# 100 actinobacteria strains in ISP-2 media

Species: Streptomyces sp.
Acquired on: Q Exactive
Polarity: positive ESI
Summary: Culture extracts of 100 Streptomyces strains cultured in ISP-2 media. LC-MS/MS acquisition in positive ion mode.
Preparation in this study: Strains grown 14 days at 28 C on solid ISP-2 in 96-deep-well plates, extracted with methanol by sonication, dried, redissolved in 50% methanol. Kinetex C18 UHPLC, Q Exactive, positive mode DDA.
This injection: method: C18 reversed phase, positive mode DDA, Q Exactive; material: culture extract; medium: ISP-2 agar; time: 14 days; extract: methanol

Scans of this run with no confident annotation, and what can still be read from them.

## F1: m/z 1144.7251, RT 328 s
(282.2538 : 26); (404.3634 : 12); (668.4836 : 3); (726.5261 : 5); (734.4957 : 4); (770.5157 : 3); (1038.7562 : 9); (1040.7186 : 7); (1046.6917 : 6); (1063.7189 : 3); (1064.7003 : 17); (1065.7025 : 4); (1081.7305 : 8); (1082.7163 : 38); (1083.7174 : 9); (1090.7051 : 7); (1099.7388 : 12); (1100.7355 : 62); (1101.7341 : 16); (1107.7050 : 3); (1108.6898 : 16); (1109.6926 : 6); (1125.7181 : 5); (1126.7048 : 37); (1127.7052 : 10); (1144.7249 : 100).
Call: Tentative composition C59H104N3O18+. What was isolated is the M+2 isotope of that ion.

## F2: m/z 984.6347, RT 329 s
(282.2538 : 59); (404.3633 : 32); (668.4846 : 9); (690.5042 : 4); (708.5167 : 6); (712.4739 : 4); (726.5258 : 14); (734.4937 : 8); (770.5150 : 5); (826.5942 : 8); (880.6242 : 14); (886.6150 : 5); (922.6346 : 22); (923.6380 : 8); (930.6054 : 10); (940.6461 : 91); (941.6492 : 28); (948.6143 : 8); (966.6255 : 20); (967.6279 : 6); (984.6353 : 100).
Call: Losses from the precursor: H2O to 966.6255, CO2 to 940.6461, 3 H2O to 930.6054.

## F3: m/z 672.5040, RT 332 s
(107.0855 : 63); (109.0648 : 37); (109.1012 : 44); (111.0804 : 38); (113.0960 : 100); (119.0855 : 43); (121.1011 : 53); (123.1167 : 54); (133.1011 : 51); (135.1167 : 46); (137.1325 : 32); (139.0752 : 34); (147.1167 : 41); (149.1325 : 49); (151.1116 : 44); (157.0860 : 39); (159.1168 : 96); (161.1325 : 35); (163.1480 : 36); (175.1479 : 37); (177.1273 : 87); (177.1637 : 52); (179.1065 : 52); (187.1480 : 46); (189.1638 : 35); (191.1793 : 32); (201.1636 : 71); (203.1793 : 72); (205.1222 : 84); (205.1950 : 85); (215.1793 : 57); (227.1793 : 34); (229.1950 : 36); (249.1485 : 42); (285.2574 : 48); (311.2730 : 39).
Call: Formula candidates: C37H70NO9+ 0.78. Under C37H70NO9+: fragments: 311.2730 C23H35+, 285.2574 C21H33+, 249.1485 C15H21O3+, 229.1950 C17H25+, 227.1793 C17H23+, 215.1793 C16H23+, 205.1950 C15H25+, 205.1222 C13H17O2+, 203.1793 C15H23+, 201.1636 C15H21+, 191.1793 C14H23+, 189.1638 C14H21+, 187.1480 C14H19+, 179.1065 C11H15O2+, 177.1637 C13H21+, 177.1273 C12H17O+, 175.1479 C13H19+, 163.1480 C12H19+, 161.1325 C12H17+, 159.1168 C12H15+, 157.0860 C8H13O3+, 151.1116 C10H15O+, 149.1325 C11H17+, 147.1167 C11H15+, 139.0752 C8H11O2+, 137.1325 C10H17+, 135.1167 C10H15+, 133.1011 C10H13+, 123.1167 C9H15+, 121.1011 C9H13+, 119.0855 C9H11+, 113.0960 C7H13O+, 111.0804 C7H11O+, 109.1012 C8H13+, 109.0648 C7H9O+, 107.0855 C8H11+.

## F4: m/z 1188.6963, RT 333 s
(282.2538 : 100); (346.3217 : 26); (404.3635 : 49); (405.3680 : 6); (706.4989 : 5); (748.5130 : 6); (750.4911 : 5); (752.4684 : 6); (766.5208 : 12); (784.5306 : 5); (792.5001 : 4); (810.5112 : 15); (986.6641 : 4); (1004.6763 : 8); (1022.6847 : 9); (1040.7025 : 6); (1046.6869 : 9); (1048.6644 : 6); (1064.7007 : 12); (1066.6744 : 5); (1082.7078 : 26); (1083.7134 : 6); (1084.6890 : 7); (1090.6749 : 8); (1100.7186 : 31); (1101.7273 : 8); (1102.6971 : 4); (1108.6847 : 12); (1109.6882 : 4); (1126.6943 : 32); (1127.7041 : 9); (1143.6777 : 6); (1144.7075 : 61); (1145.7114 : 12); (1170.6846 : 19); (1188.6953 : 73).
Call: Tentative composition C56H94N13O15+. (p = 0.58).
Peak assignments: 282.2538 C16H32N3O+; 346.3217 C22H40N3+; 404.3635 C25H46N3O+; 1082.7078 C54H92N13O10+; 1100.7186 C54H94N13O11+; 1102.6971 C53H92N13O12+; 1143.6777 C55H91N12O14+; 1144.7075 C55H94N13O13+; 1170.6846 C56H92N13O14+; 1188.6953 precursor

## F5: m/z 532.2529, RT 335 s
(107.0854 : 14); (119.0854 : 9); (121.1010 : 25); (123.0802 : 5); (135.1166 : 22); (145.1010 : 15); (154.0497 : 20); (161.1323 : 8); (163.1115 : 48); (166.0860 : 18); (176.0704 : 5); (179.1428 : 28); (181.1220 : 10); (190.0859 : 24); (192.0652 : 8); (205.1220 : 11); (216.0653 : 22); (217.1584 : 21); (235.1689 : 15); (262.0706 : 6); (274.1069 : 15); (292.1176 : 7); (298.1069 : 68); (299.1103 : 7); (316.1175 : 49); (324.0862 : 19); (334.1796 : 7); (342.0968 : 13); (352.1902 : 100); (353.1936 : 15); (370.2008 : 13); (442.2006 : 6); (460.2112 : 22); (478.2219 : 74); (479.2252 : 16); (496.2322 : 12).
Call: Ion C28H38NO9+, likely [M+H]+ of C28H37NO9; structure open. (p = 0.82).
Peak assignments: 107.0854 C8H11+; 119.0854 C9H11+; 121.1010 C9H13+; 123.0802 C8H11O+; 135.1166 C10H15+; 145.1010 C11H13+; 154.0497 C7H8NO3+; 161.1323 C12H17+; 163.1115 C11H15O+; 166.0860 C9H12NO2+; 176.0704 C10H10NO2+; 179.1428 C12H19O+; 181.1220 C11H17O2+; 190.0859 C11H12NO2+; 192.0652 C10H10NO3+; 205.1220 C13H17O2+; 216.0653 C12H10NO3+; 217.1584 C15H21O+; 235.1689 C15H23O2+; 262.0706 C13H12NO5+; 274.1069 C15H16NO4+; 292.1176 C15H18NO5+; 298.1069 C17H16NO4+; 316.1175 C17H18NO5+; 334.1796 C22H24NO2+; 342.0968 C18H16NO6+; 352.1902 C22H26NO3+; 370.2008 C22H28NO4+; 442.2006 C28H28NO4+; 460.2112 C28H30NO5+; 478.2219 C28H32NO6+; 496.2322 C28H34NO7+

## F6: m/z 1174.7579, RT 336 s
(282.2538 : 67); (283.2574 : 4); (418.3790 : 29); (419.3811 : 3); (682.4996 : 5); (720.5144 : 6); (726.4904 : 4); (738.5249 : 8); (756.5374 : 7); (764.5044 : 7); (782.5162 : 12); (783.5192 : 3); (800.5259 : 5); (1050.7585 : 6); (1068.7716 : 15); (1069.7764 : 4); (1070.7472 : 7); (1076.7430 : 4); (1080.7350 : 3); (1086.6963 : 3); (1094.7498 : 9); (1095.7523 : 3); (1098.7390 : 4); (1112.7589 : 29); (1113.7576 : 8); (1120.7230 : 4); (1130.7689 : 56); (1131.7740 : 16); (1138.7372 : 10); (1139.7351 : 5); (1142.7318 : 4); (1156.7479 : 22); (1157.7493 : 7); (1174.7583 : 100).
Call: Losses from the precursor: H2O to 1156.7479, 2 H2O to 1138.7372, CO2 to 1130.7689.

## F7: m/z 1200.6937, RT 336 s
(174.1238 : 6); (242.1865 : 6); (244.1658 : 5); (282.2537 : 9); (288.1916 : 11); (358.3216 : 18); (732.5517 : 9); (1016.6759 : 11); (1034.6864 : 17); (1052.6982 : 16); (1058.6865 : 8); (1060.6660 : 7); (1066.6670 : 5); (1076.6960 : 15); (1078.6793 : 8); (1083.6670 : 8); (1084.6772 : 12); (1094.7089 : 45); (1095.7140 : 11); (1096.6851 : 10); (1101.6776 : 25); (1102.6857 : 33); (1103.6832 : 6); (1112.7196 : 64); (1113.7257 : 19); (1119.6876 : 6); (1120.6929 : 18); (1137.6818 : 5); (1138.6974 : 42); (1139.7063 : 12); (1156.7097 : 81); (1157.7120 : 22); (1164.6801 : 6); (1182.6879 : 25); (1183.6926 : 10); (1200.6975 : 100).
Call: Tentative composition C60H102N3O21+. (p = 0.55).
Peak assignments: 174.1238 C7H16N3O2+; 242.1865 C12H24N3O2+; 244.1658 C11H22N3O3+; 282.2537 C16H32N3O+; 288.1916 C13H26N3O4+; 358.3216 C23H40N3+; 732.5517 C42H74N3O7+; 1016.6759 C56H94N3O13+; 1034.6864 C56H96N3O14+; 1052.6982 C56H98N3O15+; 1058.6865 C58H96N3O14+; 1060.6660 C57H94N3O15+; 1066.6670 C57H96NO17+; 1078.6793 C57H96N3O16+; 1083.6670 C54H99O21+; 1084.6772 C57H98NO18+; 1094.7089 C58H100N3O16+; 1112.7196 C58H102N3O17+; 1138.6974 C59H100N3O18+; 1139.7063 C59H101N3O18+•; 1156.7097 C59H102N3O19+; 1164.6801 C60H98N3O19+; 1182.6879 C60H100N3O20+; 1200.6975 precursor

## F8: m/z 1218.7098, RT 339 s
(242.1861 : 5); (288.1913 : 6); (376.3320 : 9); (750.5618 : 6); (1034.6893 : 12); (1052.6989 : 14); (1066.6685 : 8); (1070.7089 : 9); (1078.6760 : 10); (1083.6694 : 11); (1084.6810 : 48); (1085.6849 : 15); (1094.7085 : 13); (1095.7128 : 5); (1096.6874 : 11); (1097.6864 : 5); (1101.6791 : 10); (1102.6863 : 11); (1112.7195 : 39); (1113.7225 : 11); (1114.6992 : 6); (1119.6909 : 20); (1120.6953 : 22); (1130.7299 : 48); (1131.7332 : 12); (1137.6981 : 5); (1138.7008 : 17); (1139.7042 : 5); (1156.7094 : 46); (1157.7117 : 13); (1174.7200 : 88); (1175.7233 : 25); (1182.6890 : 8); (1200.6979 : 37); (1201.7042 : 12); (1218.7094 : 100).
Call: Losses from the precursor: H2O to 1200.6979, CO2 to 1174.7200.

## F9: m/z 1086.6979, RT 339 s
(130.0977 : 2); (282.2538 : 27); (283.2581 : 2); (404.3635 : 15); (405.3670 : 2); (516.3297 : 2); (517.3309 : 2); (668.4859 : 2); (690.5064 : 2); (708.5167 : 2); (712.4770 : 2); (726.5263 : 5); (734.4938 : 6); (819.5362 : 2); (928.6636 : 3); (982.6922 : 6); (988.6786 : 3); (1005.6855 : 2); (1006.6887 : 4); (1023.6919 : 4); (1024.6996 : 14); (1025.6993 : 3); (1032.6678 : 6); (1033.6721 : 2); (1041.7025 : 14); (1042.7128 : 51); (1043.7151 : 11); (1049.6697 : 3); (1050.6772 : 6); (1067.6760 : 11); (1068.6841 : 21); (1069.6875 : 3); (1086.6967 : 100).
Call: Losses from the precursor: 2 H2O to 1050.6772, 3 H2O to 1032.6678.

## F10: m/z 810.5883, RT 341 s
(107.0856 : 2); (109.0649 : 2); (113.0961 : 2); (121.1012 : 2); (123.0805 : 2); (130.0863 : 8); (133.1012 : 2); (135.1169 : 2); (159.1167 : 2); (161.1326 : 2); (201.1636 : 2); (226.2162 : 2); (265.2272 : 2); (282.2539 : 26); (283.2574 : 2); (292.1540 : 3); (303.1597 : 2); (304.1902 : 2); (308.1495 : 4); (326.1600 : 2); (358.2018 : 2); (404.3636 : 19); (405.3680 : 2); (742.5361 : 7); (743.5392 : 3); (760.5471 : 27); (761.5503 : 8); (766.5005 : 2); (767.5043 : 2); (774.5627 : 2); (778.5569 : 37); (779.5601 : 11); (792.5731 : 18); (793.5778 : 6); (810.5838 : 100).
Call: Fragments with one fitting formula: 130.0863 C6H12NO2+, 121.1012 C9H13+, 113.0961 C7H13O+, 109.0649 C7H9O+, 107.0856 C8H11+.

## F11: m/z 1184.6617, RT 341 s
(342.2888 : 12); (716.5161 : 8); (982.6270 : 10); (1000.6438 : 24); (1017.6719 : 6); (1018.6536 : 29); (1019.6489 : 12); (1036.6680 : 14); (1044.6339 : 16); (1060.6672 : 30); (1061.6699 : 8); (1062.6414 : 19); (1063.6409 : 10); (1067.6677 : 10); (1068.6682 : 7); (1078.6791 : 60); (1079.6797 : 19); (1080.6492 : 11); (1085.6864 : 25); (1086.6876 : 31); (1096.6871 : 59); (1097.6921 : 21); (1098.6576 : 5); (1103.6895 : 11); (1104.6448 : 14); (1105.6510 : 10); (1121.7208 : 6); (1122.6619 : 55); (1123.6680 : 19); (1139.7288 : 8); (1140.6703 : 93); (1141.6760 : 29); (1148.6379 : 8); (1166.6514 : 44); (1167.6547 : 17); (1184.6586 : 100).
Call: Losses from the precursor: H2O to 1166.6514, CO2 to 1140.6703, H3PO4 to 1086.6876.

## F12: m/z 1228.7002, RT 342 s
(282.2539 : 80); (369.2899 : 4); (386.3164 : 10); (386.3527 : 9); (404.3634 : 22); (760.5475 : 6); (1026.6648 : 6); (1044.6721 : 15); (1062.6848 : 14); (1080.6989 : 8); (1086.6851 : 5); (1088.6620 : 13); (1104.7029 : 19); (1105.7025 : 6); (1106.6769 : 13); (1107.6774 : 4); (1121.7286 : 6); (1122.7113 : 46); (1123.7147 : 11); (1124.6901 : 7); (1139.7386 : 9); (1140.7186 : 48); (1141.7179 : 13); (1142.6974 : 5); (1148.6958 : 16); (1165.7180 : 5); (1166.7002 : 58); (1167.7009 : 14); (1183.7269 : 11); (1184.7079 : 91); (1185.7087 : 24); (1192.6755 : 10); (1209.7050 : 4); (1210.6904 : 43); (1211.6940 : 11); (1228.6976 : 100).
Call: Losses from the precursor: H2O to 1210.6904, CO2 to 1184.7079.

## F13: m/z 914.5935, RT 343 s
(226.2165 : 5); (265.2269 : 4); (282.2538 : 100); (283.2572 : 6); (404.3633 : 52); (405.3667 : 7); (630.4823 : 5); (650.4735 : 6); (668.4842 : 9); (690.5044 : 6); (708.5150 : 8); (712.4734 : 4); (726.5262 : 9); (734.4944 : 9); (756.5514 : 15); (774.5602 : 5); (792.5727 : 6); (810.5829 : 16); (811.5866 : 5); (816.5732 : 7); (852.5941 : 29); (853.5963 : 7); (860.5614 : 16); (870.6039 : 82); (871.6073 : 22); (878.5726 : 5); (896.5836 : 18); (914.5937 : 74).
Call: Losses from the precursor: H2O to 896.5836, CO2 to 870.6039, 3 H2O to 860.5614.

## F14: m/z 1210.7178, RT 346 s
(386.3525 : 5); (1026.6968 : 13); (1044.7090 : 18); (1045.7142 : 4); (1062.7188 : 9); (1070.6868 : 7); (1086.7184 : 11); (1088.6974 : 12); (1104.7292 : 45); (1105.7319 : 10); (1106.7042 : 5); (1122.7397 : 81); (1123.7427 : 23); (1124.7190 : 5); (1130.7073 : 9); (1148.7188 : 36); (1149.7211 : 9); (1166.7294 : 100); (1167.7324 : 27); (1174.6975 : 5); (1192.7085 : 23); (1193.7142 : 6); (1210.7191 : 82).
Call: Tentative composition C60H105N3NaO20+. This ion alone may not settle the call. (p = 0.81).
Peak assignments: 386.3525 C25H44N3+; 1086.7184 C58H101N3NaO14+; 1104.7292 C58H103N3NaO15+; 1130.7073 C59H101N3NaO16+; 1148.7188 C59H103N3NaO17+; 1166.7294 C59H105N3NaO18+; 1192.7085 C60H103N3NaO19+; 1210.7191 precursor

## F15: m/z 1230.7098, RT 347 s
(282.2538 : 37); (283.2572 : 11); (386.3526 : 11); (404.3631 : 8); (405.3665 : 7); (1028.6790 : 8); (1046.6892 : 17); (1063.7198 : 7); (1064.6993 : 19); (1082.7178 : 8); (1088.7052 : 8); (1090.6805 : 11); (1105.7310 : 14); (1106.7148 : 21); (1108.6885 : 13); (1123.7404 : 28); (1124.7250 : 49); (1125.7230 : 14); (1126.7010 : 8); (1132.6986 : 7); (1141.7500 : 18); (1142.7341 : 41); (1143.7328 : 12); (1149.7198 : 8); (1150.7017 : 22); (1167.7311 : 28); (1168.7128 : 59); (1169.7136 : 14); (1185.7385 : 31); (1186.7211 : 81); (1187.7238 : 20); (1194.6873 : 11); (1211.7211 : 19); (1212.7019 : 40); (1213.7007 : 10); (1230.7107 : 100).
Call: Losses from the precursor: H2O to 1212.7019, 2 H2O to 1194.6873, CO2 to 1186.7211.

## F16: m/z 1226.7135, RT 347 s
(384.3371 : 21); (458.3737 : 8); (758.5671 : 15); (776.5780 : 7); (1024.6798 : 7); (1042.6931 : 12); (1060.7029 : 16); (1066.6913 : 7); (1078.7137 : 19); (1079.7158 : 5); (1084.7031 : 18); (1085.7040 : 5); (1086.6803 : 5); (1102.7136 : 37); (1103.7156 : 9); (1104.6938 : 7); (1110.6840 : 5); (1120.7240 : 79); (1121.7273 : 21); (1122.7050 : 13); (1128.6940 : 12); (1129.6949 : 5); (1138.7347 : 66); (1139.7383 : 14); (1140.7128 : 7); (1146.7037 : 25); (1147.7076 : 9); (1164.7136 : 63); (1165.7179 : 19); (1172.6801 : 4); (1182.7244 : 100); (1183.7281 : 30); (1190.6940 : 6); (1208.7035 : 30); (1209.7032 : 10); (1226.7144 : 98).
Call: Losses from the precursor: H2O to 1208.7035, CO2 to 1182.7244.
